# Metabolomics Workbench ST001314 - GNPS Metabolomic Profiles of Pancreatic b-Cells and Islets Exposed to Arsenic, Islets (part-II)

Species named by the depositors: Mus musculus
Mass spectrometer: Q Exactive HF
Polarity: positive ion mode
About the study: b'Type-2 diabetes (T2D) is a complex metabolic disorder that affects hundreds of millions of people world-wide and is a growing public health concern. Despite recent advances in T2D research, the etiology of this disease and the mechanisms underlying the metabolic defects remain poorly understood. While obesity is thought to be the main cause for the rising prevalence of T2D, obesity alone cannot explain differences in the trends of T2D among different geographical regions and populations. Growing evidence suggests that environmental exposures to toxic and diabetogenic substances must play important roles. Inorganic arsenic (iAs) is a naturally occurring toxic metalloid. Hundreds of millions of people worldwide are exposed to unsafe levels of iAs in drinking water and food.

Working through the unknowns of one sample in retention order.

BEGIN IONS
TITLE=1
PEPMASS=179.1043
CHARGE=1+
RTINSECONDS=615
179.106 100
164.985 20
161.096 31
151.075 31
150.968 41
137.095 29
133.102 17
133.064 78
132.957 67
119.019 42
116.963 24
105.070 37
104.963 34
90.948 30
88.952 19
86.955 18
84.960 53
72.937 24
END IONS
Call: Ion formula C9H16NaO2+; adduct and structure open. This ion alone may not settle the call. Much of the strong signal is not assigned to this ion.

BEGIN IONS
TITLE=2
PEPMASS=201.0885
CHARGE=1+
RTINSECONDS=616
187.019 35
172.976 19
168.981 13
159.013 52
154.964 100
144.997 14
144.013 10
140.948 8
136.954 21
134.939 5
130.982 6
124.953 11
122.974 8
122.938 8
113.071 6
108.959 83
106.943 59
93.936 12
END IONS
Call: Ion formula C11H14NaO2+; adduct and structure open. This ion alone may not settle the call. Much of the strong signal is not assigned to this ion.

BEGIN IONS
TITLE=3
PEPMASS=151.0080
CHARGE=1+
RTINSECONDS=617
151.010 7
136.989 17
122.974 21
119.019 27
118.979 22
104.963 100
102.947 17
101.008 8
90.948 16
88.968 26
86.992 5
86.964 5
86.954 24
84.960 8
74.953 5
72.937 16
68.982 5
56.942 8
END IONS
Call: Reads as inorganic or metal-containing ion. Confidence 0.80.

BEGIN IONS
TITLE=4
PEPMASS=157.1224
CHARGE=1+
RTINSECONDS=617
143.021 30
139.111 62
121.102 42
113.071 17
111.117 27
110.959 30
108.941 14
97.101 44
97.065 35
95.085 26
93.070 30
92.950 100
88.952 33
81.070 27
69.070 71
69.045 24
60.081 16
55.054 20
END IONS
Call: C9H17O2+; most likely C9H16O2 as [M+H]+. No structure assigned. Confidence 0.94.
Ranked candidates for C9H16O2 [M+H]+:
- Delta-nonalactone, CCCCC1CCCC(=O)O1 19%
- -Nonanolactone, CCCCCC1CCC(=O)O1 5%
- 8-ethyloxocan-2-one, CCC1CCCCCC(=O)O1 5%
- 3-Methyl-4-octanolide, CCCCC1OC(=O)CC1C 3%
- other 68%

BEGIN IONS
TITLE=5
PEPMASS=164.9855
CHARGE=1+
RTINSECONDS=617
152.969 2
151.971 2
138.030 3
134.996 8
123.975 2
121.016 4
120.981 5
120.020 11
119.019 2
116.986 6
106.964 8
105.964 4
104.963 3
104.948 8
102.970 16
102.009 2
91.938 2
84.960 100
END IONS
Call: Reads as inorganic or metal-containing ion. Confidence 0.80.

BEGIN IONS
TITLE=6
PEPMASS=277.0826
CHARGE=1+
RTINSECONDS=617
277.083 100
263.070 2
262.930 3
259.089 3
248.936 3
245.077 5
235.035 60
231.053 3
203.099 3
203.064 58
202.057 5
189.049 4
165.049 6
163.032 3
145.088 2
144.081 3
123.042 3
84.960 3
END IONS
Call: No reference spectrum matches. Ranked ion formulas (unconfirmed): C14H17N2S2+, score 0.40. Mass differences fit C3H6 to 235.035.

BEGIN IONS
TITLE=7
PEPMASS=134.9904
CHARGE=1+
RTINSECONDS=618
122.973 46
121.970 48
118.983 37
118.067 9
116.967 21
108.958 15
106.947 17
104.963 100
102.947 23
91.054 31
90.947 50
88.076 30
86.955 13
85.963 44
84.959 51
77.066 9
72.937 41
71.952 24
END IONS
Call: Reads as inorganic or metal-containing ion. Confidence 0.80.

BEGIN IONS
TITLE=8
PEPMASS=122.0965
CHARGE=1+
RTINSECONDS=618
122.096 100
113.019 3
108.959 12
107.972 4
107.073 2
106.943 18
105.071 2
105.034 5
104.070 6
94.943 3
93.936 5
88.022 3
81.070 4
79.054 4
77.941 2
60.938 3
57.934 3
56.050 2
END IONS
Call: Ion formula probably C8H12N+. This spectrum alone may not be enough to confirm it.
